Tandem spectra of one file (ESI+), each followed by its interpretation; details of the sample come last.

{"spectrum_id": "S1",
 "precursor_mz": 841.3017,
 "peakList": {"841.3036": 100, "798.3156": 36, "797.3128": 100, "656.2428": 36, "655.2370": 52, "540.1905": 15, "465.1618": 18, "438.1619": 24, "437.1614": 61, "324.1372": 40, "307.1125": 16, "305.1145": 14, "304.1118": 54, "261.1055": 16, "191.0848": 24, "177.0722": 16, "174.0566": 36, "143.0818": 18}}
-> Ion formula probably C38H49N8O10S2+. Retention time: 4.0 min.
Annotated peaks: 841.3036 C38H49N8O10S2+ precursor | 797.3128 C37H49N8O8S2+ (loss of CO2) | 143.0818 C6H11N2O2+
Possible structures for C38H48N8O10S2 [M+H]+ (probability): CCN1CCN(C(=O)NC(C(=O)NC(C(=O)NC(C(=O)NCC2NC(C(=O)O)C(C)(C)S2)c2ccccc2)C2NC(C(=O)O)C(C)(C)S2)c2ccccc2)C(=O)C1=O (in silico) 0.15 | other 0.85

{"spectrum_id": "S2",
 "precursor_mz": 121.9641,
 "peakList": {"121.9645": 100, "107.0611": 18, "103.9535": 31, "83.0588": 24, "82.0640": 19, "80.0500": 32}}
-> Reads as inorganic or metal-containing ion. This scan alone may not settle the call. Retention time: 9.7 min.

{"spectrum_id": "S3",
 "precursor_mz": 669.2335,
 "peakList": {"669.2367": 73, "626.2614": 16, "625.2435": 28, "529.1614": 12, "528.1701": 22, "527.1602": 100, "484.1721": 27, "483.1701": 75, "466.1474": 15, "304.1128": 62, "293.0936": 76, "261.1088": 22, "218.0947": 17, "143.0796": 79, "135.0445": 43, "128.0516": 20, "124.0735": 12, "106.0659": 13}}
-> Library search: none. No formula scored well. Mass differences fit CO2 to 625.2435. By mass alone: 106.0659 C7H8N+. Retention time: 4.0 min.

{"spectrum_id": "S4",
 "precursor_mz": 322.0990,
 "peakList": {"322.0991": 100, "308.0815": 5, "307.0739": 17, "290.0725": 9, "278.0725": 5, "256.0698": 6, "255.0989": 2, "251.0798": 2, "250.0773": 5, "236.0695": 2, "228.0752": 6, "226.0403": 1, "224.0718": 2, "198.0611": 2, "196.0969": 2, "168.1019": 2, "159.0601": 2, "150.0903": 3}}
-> Ion formula probably C15H14F2N3O3+. Retention time: 3.7 min.
Annotated peaks: 322.0991 C15H14F2N3O3+ precursor | 308.0815 C14H12F2N3O3+ (loss of CH2) | 307.0739 C14H11F2N3O3+• | 290.0725 C14H10F2N3O2+ (loss of CH4O) | 278.0725 C13H10F2N3O2+ (loss of C2H4O) | 256.0698 C13H10N3O3+ (loss of C2H4F2) | 251.0798 C15H11N2O2+ (loss of H3F2NO) | 236.0695 C15H10NO2+ (loss of H4F2N2O) | 228.0752 C12H10N3O2+ (loss of C3H4F2O) | 224.0718 C11H11FNO3+ (loss of C4H3FN2) | 159.0601 C11H8F+ (loss of C4H6FN3O3) | 150.0903 C9H12NO+ (loss of C6H2F2N2O2)

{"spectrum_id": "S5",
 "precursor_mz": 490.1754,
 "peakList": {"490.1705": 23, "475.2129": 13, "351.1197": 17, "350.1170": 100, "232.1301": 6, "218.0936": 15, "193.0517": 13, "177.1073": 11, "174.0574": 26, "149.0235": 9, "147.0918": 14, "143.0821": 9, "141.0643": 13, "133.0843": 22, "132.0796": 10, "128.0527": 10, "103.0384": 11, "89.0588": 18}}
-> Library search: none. No formula scored well. By mass alone: 103.0384 C4H7O3+, 89.0588 C4H9O2+. Possible markers: 89.0588 (polyethylene glycol unit). Retention time: 3.6 min.

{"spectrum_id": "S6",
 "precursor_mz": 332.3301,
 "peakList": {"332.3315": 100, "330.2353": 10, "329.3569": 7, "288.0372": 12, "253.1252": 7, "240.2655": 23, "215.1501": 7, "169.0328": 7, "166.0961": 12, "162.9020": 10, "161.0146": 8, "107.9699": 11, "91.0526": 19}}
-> Ion formula C23H42N+; adduct and structure open. Retention time: 10.0 min.

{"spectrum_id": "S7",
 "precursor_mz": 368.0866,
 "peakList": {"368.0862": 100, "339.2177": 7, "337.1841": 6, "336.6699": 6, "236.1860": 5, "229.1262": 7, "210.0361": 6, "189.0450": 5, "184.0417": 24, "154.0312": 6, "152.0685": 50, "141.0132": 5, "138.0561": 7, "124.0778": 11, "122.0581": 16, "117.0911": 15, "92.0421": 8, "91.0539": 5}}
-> Ion formula probably C16H16F2N3O3S+. Retention time: 3.9 min.

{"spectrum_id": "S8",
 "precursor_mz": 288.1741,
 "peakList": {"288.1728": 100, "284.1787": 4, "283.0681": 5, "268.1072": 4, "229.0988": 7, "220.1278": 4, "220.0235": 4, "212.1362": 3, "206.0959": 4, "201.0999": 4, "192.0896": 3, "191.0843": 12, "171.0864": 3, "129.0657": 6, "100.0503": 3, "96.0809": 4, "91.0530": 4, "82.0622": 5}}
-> [M+H]+ of C21H21N; best candidate, uncertain: Cyproheptadine, CN1CCC(=C2c3ccccc3C=Cc3ccccc32)CC1. Retention time: 4.3 min.

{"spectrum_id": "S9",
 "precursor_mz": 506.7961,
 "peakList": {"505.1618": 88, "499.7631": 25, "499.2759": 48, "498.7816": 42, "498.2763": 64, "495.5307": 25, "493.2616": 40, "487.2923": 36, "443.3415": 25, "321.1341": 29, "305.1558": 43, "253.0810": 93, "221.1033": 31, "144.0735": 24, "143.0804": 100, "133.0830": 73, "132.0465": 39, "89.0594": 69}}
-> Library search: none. No formula scored well. By mass alone: 143.0804 C6H11N2O2+, 89.0594 C4H9O2+. Possible markers: 89.0594 (polyethylene glycol unit). Retention time: 3.4 min.

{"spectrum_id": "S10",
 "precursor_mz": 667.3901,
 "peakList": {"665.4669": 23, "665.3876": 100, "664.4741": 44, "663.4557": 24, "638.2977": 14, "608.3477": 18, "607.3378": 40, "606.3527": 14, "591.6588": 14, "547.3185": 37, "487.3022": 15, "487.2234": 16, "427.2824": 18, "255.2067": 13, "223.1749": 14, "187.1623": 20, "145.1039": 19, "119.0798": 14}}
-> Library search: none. No formula scored well. Retention time: 6.7 min.

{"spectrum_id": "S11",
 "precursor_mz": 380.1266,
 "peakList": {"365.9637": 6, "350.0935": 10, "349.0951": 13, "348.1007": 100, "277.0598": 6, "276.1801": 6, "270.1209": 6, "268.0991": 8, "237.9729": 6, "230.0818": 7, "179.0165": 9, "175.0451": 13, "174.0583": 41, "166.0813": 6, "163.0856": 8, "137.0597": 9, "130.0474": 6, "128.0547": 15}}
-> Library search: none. Formula candidates: C17H22N3O5S+ (score 0.28, explains 68%). Mass differences fit CH4O to 348.1007. Retention time: 4.0 min.

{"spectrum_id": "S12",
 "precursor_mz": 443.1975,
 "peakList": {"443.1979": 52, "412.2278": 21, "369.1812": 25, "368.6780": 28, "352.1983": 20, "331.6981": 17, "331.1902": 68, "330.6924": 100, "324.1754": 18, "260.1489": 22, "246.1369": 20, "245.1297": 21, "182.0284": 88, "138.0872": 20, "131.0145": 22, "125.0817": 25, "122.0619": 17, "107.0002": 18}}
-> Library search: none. No formula scored well. Retention time: 3.7 min.

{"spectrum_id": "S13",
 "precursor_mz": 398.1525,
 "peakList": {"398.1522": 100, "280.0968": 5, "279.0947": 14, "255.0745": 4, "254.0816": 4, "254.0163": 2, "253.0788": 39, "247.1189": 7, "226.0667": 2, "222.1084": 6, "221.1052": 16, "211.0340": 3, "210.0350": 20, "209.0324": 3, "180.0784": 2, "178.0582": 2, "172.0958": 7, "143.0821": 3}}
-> [M+H]+ of C21H23N3O3S; best candidate, uncertain: O=C(O)COCCN1CCN(C2=Nc3ccccc3Sc3ccccc32)CC1. Likely class: Benzothiazepines. Retention time: 3.7 min.
Annotated peaks: 398.1522 C21H24N3O3S+ precursor | 279.0947 C17H15N2S+ (loss of C4H9NO3) | 255.0745 C14H11N2O3+ (loss of C7H13NS) | 253.0788 C15H13N2S+ (loss of C6H11NO3) | 247.1189 C14H17NO3+• | 226.0667 C14H12NS+ (loss of C7H12N2O3) | 221.1052 C12H15NO3+• | 210.0350 C10H10O3S+• | 172.0958 C8H14NO3+ | 143.0821 C6H11N2O2+
Possible structures for C21H23N3O3S [M+H]+ (probability): O=C(O)COCCN1CCN(C2=Nc3ccccc3Sc3ccccc32)CC1 0.70 | other 0.30

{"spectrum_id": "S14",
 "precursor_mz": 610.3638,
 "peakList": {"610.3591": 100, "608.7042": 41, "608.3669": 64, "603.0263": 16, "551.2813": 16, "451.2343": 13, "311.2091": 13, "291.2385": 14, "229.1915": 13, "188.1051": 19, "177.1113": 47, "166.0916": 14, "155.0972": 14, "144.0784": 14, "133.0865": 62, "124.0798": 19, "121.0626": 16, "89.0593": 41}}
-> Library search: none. No formula scored well. By mass alone: 133.0865 C6H13O3+, 89.0593 C4H9O2+. Possible markers: 133.0865 (polyethylene glycol unit), 89.0593 (polyethylene glycol unit). Retention time: 6.2 min.

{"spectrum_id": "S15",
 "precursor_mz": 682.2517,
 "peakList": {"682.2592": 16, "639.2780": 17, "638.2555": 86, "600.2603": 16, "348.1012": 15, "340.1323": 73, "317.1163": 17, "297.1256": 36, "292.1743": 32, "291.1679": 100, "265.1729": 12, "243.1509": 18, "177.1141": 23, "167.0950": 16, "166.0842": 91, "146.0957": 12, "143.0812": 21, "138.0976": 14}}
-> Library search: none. No formula scored well. By mass alone: 146.0957 C10H12N+, 143.0812 C6H11N2O2+. Retention time: 4.3 min.

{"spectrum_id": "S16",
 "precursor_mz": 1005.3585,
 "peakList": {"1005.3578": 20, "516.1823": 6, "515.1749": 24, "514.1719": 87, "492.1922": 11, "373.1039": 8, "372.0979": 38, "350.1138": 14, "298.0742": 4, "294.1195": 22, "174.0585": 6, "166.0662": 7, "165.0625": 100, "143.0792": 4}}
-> C44H58N10NaO12S2+; most likely C22H29N5O6S as [2M+Na]+. No structure assigned. This ion alone may not settle the call. Retention time: 3.4 min.

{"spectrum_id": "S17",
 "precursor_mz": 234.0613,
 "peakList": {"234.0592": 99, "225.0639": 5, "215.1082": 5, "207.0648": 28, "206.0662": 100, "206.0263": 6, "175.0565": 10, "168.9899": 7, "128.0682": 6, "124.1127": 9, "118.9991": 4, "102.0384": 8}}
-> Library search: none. Formula candidates: C8H12NO7+ (score 0.12, explains 32%); C9H16NO2S2+ (score 0.11, explains 34%). Mass differences fit CO to 206.0662. Retention time: 4.6 min.

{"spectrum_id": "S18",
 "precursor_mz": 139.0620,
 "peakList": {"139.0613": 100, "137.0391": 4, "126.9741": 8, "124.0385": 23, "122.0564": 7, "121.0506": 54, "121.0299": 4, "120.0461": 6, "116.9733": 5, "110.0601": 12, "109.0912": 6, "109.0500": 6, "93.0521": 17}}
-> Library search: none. No formula scored well. Mass differences fit H2O to 121.0506. By mass alone: 110.0601 C6H8NO+. Retention time: 3.6 min.

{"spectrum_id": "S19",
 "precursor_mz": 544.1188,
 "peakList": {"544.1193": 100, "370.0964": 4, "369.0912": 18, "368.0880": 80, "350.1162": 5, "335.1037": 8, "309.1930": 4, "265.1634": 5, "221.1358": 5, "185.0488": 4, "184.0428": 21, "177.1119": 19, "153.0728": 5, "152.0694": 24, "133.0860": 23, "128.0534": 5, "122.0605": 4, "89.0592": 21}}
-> [M+H]+ of C22H23F2N3O9S; a weak lead is COc1ccnc(CSc2nc3cc(OC(F)F)ccc3n2C2OC(C(=O)O)C(O)C(O)C2O)c1OC or something close to it. Retention time: 3.1 min.
Annotated peaks: 544.1193 C22H24F2N3O9S+ precursor | 177.1119 C8H17O4+ | 152.0694 C8H10NO2+ | 133.0860 C6H13O3+ | 128.0534 C6H10NS+ | 89.0592 C4H9O2+
Possible structures for C22H23F2N3O9S [M+H]+ (probability): COc1ccnc(CSc2nc3cc(OC(F)F)ccc3n2C2OC(C(=O)O)C(O)C(O)C2O)c1OC 0.35 | COc1ccnc(CSc2nc3ccc(OC(F)F)cc3n2C2OC(C(=O)O)C(O)C(O)C2O)c1OC (in silico) 0.05 | other 0.60

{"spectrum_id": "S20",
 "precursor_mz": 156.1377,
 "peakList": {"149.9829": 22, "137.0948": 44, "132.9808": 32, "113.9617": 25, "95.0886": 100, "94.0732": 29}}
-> Ion formula probably C9H18NO+. May be an in-source fragment. Retention time: 3.4 min.

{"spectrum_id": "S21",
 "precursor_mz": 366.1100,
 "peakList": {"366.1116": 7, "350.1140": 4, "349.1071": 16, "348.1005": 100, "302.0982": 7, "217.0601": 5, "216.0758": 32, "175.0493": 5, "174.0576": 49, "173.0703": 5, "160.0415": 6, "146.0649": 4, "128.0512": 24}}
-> Ion formula probably C16H20N3O5S+. Retention time: 3.5 min.
Annotated peaks: 366.1116 C16H20N3O5S+ precursor | 349.1071 C16H19N3O4S+• | 348.1005 C16H18N3O4S+ (loss of H2O) | 217.0601 C11H9N2O3+ (loss of C5H11NO2S) | 216.0758 C11H10N3O2+ (loss of C5H10O3S) | 175.0493 C9H7N2O2+ (loss of C7H13NO3S) | 174.0576 C7H12NO2S+ (loss of C9H8N2O3) | 173.0703 C10H9N2O+ (loss of C6H11NO4S) | 160.0415 C6H10NO2S+

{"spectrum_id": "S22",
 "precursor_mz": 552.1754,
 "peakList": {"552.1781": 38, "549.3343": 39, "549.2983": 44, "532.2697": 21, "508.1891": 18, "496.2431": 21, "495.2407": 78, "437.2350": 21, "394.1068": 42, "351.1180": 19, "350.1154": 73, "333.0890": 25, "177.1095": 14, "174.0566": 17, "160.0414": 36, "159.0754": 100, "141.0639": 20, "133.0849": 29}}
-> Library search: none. No formula scored well. By mass alone: 159.0754 C6H11N2O3+. Retention time: 3.1 min.

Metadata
Organism or sample type: Homo sapiens
Instrument: maXis
Study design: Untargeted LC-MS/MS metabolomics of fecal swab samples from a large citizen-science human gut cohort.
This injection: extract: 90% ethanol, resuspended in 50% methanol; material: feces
Project: AmericanGut3K dataset
Keywords: Fecal
Accession: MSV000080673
